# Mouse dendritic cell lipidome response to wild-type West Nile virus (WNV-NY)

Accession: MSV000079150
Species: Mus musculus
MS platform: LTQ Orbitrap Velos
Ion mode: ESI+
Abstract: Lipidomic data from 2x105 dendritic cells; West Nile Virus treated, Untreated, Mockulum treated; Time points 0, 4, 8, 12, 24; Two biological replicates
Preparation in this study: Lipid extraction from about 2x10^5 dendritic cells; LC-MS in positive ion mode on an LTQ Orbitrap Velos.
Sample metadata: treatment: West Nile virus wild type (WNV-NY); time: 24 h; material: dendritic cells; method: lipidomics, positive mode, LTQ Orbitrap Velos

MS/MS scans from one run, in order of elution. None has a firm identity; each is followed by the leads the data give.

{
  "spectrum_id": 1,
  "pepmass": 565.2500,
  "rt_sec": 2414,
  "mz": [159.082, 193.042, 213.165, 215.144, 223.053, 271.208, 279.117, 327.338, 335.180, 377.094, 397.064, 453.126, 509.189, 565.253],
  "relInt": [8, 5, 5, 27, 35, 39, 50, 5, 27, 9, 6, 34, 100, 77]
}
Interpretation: Best ion formula, uncertain: C29H43O7P2+.
Peaks:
  565.253: C29H43O7P2+ (precursor)
  509.189: C25H35O7P2+ loss of C4H8
  453.126: C21H27O7P2+
  397.064: C17H19O7P2+
  377.094: C15H23O7P2+
  335.180: C19H28O3P+
  279.117: C15H20O3P+
  271.208: C19H27O+
  223.053: C11H12O3P+
  215.144: C15H19O+
  213.165: C16H21+
  159.082: C11H11O+

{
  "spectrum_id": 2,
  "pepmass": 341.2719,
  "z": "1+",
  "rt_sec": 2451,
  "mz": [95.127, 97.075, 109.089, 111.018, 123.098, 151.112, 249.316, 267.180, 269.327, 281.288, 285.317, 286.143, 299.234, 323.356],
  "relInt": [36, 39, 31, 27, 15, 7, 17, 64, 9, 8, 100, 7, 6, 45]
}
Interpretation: Ion formula C20H37O4+; adduct and structure open. This scan alone may not settle the call. Much of the strong signal is not assigned to this ion.

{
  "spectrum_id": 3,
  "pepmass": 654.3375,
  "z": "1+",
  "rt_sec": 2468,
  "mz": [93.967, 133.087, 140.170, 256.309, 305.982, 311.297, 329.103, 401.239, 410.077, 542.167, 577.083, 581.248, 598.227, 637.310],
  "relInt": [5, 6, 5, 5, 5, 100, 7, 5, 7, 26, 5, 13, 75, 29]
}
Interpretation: Neutral losses: NH3 to 637.310. Fragments with one fitting formula: 133.087 C6H13O3+. No formula scored well. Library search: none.

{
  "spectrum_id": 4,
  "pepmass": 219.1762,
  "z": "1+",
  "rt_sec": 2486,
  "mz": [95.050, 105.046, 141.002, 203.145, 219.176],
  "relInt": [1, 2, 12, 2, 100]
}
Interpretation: Best ion formula, uncertain: C15H23O+. This spectrum alone may not be enough to confirm it.

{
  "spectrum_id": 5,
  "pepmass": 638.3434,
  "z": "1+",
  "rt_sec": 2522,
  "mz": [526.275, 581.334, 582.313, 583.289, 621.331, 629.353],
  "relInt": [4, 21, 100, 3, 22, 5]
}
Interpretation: Best ion formula, uncertain: C33H54NO7P2+. This ion alone may not settle the call.

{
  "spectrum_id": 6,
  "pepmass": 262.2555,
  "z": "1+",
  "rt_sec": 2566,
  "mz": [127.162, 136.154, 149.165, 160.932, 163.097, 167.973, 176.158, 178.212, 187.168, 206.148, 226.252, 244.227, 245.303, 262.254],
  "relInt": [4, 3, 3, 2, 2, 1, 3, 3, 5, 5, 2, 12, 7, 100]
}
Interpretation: Best ion formula, uncertain: C18H32N+. This ion alone may not settle the call.

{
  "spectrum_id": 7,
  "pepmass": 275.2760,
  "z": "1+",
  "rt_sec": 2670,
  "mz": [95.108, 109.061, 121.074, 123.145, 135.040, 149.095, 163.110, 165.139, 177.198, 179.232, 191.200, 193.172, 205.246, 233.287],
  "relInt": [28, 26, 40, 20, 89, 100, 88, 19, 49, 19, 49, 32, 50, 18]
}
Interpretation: Ion formula C20H35+; adduct and structure open. This scan alone may not settle the call. Much of the strong signal is not assigned to this ion.

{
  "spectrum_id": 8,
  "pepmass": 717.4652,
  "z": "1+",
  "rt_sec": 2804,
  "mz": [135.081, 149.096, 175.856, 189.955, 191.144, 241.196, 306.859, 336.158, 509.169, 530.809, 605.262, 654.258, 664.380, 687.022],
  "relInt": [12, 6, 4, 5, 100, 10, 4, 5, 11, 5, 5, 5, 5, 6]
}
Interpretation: Best ion formula, uncertain: C42H61N4O6+.
Ranked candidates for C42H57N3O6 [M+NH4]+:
  0.30 Antioxidant TH-1790, Cc1cc(C(C)(C)C)c(O)c(C)c1Cn1c(=O)n(Cc2c(C)cc(C(C)(C)C)c(O)c2C)c(=O)n(Cc2c(C)cc(C(C)(C)C)c(O)c2C)c1=O
  0.07 Cc1cc(C(C)(C)C)c(C)c(O)c1Cn1c(=O)n(Cc2c(C)cc(C(C)(C)C)c(C)c2O)c(=O)n(Cc2c(C)cc(C(C)(C)C)c(C)c2O)c1=O
  0.04 CCCCc1cc(C)c(Cn2c(=O)n(Cc3c(C)cc(CCCC)c(O)c3C)c(=O)n(Cc3c(C)cc(CCCC)c(O)c3C)c2=O)c(C)c1O
  0.04 Cc1cc(C(C)(C)C)c(O)c(C)c1Cn1c(=O)n(Cc2c(C)cc(C(C)(C)C)c(O)c2C)c(=O)n(Cc2c(C)cc(O)c(C(C)(C)C)c2C)c1=O
  0.03 Cc1c(O)cc(C(C)(C)C)c(C)c1Cn1c(=O)n(Cc2c(C)c(O)cc(C(C)(C)C)c2C)c(=O)n(Cc2c(C)c(O)cc(C(C)(C)C)c2C)c1=O
  0.52 other
Peaks:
  336.158: C16H22N3O5+
  241.196: C18H25+
  191.144: C13H19O+
  135.081: C9H11O+

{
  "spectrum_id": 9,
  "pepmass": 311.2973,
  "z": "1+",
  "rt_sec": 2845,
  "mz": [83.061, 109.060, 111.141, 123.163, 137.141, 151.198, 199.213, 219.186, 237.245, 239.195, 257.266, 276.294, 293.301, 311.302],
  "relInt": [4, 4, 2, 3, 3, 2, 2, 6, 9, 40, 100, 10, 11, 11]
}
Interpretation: Ion formula C20H39O2+; adduct and structure open. This scan alone may not settle the call.

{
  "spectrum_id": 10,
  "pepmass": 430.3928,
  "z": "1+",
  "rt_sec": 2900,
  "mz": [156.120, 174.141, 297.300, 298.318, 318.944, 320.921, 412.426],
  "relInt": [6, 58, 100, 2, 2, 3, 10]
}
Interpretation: Ion formula C25H52NO4+; adduct and structure open. This scan alone may not settle the call.

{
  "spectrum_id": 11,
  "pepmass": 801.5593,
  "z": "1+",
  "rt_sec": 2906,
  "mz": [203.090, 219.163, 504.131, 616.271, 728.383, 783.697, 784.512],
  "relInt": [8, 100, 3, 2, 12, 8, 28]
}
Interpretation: Likely formula C48H69N3O6 ([M+NH4]+, ion C48H73N4O6+). Likely class: Benzene and substituted derivatives. This ion alone may not settle the call.
Peaks:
  219.163: C12H19N4+

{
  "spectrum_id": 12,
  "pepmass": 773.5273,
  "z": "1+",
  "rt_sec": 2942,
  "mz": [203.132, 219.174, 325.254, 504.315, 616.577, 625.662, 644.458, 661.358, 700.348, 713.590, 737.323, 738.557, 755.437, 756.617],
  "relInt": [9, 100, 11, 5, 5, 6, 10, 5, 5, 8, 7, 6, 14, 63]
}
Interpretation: Best ion formula, uncertain: C45H73O10+.

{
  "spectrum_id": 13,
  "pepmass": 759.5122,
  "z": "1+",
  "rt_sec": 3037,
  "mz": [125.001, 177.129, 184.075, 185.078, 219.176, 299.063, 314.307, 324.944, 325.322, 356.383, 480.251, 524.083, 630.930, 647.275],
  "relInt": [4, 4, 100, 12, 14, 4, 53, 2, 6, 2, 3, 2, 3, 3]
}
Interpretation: Ranked ion formulas (unconfirmed): C36H77N2O10P2+ 0.25. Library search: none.

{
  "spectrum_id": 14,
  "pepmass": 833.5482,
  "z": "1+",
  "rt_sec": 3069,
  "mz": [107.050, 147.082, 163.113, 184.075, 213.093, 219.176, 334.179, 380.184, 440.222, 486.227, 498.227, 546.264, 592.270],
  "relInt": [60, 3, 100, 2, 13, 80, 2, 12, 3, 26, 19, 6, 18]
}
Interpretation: Fragments with one fitting formula: 163.113 C11H15O+, 107.050 C7H7O+. No formula scored well. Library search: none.

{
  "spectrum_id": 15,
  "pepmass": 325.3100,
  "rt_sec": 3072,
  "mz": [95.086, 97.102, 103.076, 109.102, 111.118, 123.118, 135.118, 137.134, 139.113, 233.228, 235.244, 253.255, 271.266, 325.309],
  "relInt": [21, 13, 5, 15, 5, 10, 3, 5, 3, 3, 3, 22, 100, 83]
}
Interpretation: Fragments with one fitting formula: 137.134 C10H17+, 123.118 C9H15+, 109.102 C8H13+, 103.076 C5H11O2+, 97.102 C7H13+, 95.086 C7H11+. No formula scored well. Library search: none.

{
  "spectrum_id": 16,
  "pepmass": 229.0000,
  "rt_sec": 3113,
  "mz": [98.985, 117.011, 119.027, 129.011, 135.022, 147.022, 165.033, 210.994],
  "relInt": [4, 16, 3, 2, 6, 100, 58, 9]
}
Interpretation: Reads as calcium adduct ion (CaC3H8N3O5Na+).

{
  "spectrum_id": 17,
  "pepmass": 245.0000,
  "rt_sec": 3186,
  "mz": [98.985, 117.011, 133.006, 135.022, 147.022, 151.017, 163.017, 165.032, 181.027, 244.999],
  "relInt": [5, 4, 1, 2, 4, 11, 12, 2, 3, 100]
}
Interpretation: Reads as calcium adduct ion (CaC4H12NO6Cl+).

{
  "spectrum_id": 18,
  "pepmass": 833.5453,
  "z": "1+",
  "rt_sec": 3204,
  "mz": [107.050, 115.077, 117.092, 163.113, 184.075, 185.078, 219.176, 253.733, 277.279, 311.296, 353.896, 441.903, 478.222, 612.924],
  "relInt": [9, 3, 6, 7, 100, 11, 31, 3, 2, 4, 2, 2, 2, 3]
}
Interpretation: Fragments with one fitting formula: 117.092 C6H13O2+, 107.050 C7H7O+. No formula scored well. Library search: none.

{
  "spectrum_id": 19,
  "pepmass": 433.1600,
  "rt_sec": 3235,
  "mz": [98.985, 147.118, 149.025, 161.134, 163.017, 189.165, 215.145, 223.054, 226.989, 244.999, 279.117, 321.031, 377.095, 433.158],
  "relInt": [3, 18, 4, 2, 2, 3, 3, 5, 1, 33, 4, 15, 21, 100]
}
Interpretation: Fragments with one fitting formula: 161.134 C12H17+, 147.118 C11H15+. No formula scored well. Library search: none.

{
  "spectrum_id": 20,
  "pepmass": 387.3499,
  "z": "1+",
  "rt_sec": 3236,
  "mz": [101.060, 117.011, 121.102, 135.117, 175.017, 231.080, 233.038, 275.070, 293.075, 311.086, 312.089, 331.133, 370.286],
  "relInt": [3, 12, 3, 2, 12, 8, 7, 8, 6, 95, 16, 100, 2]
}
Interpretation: Best ion formula, uncertain: C23H47O4+. This ion alone may not settle the call.

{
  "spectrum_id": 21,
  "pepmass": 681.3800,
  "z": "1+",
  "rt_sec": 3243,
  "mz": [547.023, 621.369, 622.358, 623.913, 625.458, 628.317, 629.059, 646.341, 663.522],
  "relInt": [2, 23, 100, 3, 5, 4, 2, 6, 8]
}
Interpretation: Ranked ion formulas (unconfirmed): C38H53N2O9+ 0.14. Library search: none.

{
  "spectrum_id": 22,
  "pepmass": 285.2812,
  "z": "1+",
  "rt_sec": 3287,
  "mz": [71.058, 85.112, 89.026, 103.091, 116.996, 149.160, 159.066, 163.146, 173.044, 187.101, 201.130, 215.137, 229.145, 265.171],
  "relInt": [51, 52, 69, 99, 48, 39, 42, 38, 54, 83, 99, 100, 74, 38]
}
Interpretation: Best ion formula, uncertain: C18H37O2+. Much of the strong signal is not assigned to this ion.

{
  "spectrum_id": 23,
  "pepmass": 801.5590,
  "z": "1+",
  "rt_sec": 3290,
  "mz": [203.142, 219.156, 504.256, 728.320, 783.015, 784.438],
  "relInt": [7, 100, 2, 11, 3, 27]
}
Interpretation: Best ion formula, uncertain: C48H73N4O6+. This ion alone may not settle the call.

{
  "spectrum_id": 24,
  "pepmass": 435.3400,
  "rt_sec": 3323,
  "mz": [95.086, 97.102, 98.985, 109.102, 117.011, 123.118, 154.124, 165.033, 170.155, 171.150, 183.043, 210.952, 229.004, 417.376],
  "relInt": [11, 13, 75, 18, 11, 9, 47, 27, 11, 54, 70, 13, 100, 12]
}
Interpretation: Fragments with one fitting formula: 171.150 C9H19N2O+, 170.155 C10H20NO+, 154.124 C9H16NO+, 123.118 C9H15+, 109.102 C8H13+, 97.102 C7H13+, 95.086 C7H11+. No formula scored well. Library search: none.

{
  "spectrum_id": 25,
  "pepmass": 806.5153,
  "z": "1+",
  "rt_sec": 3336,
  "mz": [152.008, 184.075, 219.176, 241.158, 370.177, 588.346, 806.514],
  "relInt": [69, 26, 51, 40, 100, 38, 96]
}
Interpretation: [M+Na]+ of C48H69N3O6; a weak lead is CC(C)Cc1cc(Cn2c(=O)n(Cc3cc(CC(C)C)c(O)c(C(C)(C)C)c3)c(=O)n(Cc3cc(CC(C)C)c(O)c(C(C)(C)C)c3)c2=O)cc(C(C)(C)C)c1O or something close to it. Likely class: Benzene and substituted derivatives.
Ranked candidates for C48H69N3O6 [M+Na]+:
  0.30 Irganox 3114, CC(C)(C)c1cc(Cn2c(=O)n(Cc3cc(C(C)(C)C)c(O)c(C(C)(C)C)c3)c(=O)n(Cc3cc(C(C)(C)C)c(O)c(C(C)(C)C)c3)c2=O)cc(C(C)(C)C)c1O
  0.03 CC(C)Cc1cc(Cn2c(=O)n(Cc3cc(CC(C)C)c(O)c(C(C)(C)C)c3)c(=O)n(Cc3cc(CC(C)C)c(O)c(C(C)(C)C)c3)c2=O)cc(C(C)(C)C)c1O
  0.67 other
Peaks:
  806.514: C48H69N3NaO6+ (precursor)
  588.346: C33H47N3NaO5+
  370.177: C18H25N3NaO4+
  241.158: C15H22NaO+
  219.176: C15H23O+
  184.075: C10H11NNaO+
  152.008: C3H3N3NaO3+

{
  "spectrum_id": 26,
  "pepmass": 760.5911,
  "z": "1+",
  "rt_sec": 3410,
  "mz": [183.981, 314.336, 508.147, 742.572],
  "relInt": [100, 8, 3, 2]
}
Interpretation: Best ion formula, uncertain: C42H83NO8P+.

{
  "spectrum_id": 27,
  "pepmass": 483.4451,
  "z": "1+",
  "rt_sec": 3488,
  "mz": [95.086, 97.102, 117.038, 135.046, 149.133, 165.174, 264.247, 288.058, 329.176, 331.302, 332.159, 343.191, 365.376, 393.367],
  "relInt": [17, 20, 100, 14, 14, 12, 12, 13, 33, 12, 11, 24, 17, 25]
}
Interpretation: Fragments with one fitting formula: 97.102 C7H13+, 95.086 C7H11+. No formula scored well. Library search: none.

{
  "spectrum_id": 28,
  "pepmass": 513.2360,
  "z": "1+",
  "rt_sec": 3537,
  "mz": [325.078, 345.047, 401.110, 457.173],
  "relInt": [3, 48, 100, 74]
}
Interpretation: Neutral losses: C4H8 to 457.173. Ranked ion formulas (unconfirmed): C25H37O11+ 0.24. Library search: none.

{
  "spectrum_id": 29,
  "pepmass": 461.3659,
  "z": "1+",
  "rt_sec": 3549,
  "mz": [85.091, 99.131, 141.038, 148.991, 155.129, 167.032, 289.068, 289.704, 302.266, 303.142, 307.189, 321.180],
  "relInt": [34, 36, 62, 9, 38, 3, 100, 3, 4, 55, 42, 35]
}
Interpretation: Best ion formula, uncertain: C29H49O4+. This spectrum alone may not be enough to confirm it. Much of the strong signal is not assigned to this ion.
